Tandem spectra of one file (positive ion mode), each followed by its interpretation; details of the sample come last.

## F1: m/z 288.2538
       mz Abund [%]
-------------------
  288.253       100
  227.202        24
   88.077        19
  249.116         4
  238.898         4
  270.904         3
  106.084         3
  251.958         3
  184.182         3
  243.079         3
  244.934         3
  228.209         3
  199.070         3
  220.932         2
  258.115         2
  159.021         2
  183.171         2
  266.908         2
[M+H]+ of C16H33NO3; probably Lauryl diethanolamide, CCCCCCCCCCCC(=O)N(CCO)CCO or a near isomer. Likely class: Fatty Acyls. This scan alone may not settle the call. Eluted at 4.9 min.
Structure candidates for C16H33NO3 [M+H]+, most likely first: Lauryl diethanolamide, CCCCCCCCCCCC(=O)N(CCO)CCO, p=0.35; none of these, p=0.65

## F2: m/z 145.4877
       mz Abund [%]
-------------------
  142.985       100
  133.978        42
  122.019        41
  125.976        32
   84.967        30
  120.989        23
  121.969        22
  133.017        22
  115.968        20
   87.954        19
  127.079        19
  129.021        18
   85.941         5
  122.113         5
Likely inorganic or metal-containing ion. This scan alone may not settle the call. Eluted at 5.4 min.

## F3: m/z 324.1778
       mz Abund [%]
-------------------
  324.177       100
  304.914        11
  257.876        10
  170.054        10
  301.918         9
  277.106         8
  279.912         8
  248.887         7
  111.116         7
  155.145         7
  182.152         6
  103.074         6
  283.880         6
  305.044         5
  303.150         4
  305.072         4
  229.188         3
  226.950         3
Ion formula probably C15H27NNaO5+. This ion alone may not settle the call. Eluted at 4.6 min.

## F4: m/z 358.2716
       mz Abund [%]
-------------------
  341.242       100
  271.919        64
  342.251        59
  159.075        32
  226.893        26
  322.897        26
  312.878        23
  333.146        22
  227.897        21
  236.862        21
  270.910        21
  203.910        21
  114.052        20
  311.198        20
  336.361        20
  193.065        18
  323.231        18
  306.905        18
Ion formula probably C18H36N3O4+. This scan alone may not settle the call. Some main peaks are unassigned, so the spectrum may be mixed. Eluted at 5.0 min.

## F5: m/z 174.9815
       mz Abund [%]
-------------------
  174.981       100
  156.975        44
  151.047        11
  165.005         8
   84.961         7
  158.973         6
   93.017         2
Likely inorganic or metal-containing ion. This scan alone may not settle the call. Eluted at 5.1 min.

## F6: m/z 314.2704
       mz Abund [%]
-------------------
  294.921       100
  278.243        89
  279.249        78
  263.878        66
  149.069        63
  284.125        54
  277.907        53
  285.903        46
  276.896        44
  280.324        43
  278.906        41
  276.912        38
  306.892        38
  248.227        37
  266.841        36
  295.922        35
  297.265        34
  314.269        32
Ion formula probably C18H36NO3+. This scan alone may not settle the call. Some main peaks are unassigned, so the spectrum may be mixed. Eluted at 4.5 min.

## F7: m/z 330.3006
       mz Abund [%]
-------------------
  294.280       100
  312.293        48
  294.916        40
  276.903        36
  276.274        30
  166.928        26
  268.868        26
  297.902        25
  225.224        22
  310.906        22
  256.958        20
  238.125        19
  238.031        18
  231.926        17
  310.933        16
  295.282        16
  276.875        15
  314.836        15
Ion formula probably C19H40NO3+. Some main peaks are unassigned, so the spectrum may be mixed. Eluted at 5.1 min.

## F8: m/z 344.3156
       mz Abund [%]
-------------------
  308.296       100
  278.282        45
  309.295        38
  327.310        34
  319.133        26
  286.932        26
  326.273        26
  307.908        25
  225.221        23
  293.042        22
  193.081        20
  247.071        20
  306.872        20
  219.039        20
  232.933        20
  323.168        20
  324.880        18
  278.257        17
Composition C20H42NO3+; not identified further. Some main peaks are unassigned, so the spectrum may be mixed. Eluted at 5.4 min.

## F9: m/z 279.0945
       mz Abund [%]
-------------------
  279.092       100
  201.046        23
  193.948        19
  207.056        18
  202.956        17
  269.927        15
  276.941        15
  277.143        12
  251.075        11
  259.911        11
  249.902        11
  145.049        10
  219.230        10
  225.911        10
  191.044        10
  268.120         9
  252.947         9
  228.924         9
Ion formula probably C18H16OP+. This scan alone may not settle the call. Some main peaks are unassigned, so the spectrum may be mixed. Eluted at 4.5 min.

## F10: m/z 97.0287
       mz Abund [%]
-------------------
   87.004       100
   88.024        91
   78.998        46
Ion formula probably C5H5O2+. This scan alone may not settle the call. Some main peaks are unassigned, so the spectrum may be mixed. Eluted at 5.1 min.

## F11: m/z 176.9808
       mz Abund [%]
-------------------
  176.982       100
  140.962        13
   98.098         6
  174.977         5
Likely inorganic or metal-containing ion. This scan alone may not settle the call. Eluted at 4.9 min.

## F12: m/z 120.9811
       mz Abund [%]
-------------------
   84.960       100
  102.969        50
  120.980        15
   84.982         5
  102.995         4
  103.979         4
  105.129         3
Likely inorganic or metal-containing ion. This scan alone may not settle the call. Eluted at 4.9 min.

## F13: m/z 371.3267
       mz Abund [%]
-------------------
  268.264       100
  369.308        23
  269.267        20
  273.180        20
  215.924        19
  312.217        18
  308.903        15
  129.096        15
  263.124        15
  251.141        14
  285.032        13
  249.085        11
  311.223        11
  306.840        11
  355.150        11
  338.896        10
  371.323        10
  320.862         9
Ion formula probably C21H43N2O3+. This scan alone may not settle the call. Some main peaks are unassigned, so the spectrum may be mixed. Eluted at 5.3 min.

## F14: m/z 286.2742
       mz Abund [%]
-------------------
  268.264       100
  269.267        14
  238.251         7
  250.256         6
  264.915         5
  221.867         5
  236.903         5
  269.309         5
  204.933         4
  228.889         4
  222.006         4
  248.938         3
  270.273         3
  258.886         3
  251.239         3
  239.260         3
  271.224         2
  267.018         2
Ion C17H36NO2+, likely [M+H]+ of C17H35NO2; structure open. This scan alone may not settle the call. Eluted at 5.2 min.

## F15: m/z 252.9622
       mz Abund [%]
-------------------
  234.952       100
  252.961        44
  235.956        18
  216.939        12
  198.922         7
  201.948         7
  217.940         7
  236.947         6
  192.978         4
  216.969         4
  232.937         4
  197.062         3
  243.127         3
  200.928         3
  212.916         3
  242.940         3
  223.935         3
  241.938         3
Likely inorganic or metal-containing ion. Eluted at 4.6 min.

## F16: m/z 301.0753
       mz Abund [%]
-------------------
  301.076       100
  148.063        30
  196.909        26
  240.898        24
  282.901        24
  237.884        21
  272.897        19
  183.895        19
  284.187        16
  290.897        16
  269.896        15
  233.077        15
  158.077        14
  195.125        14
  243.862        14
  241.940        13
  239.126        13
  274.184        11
Ion formula probably C18H15NaOP+. This ion alone may not settle the call. Some main peaks are unassigned, so the spectrum may be mixed. Eluted at 4.5 min.

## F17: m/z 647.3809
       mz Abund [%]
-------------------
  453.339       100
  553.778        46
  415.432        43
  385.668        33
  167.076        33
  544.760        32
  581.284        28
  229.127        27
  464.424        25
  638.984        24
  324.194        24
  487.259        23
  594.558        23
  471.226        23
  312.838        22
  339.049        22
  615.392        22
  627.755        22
Composition C36H55O10+; not identified further. This scan alone may not settle the call. Some main peaks are unassigned, so the spectrum may be mixed. Eluted at 4.4 min.

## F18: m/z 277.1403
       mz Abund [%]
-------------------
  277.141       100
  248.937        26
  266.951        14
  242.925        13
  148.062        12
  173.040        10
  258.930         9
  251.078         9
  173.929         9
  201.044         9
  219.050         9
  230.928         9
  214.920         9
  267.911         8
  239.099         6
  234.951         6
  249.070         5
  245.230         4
Composition C14H22NaO4+; not identified further. This ion alone may not settle the call. Eluted at 4.5 min.

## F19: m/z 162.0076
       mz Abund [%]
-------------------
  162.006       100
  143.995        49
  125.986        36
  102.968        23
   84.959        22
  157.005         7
Likely inorganic or metal-containing ion. Eluted at 4.8 min.

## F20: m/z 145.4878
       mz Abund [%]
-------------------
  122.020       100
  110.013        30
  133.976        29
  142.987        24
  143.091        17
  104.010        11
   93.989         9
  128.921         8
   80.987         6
Likely inorganic or metal-containing ion. This scan alone may not settle the call. Eluted at 4.8 min.

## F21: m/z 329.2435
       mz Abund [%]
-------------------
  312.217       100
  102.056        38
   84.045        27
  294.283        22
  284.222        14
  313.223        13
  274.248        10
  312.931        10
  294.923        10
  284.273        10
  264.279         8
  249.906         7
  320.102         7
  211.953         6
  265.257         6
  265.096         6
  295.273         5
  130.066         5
Ion formula probably C17H33N2O4+. Eluted at 5.0 min.

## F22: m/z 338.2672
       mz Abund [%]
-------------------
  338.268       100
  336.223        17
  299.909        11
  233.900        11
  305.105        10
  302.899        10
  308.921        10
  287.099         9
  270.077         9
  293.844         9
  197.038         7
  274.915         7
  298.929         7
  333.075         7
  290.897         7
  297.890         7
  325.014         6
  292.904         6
Ion formula probably C18H37NNaO3+. This ion alone may not settle the call. Eluted at 4.8 min.

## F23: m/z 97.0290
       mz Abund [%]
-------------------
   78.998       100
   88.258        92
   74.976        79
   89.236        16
Ion formula probably C5H5O2+. This scan alone may not settle the call. Eluted at 5.1 min.

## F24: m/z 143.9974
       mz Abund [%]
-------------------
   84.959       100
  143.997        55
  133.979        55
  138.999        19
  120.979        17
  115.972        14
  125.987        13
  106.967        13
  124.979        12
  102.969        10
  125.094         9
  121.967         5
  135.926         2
Likely inorganic or metal-containing ion. Eluted at 5.3 min.

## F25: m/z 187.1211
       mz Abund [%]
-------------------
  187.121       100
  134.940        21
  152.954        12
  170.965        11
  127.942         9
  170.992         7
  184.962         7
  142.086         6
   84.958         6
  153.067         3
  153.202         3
Composition C10H16N2Na+; not identified further. This ion alone may not settle the call. Eluted at 4.2 min.

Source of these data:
Organism or sample type: Homo sapiens
Instrument: maXis
Preparation in this study: Skin swabbed with moist swab (50% ethanol), extracted in ethanol-water 1:1, internal standards sulfadimethoxine and sulfachloropyridazine; reverse phase C18, ESI positive, maXis QTOF.
Sample metadata: clinical group: healthy; extract: ethanol-water 1:1; method: C18 reverse phase, ESI positive, maXis; material: facial skin swab
Data set: Shiseido skin samples
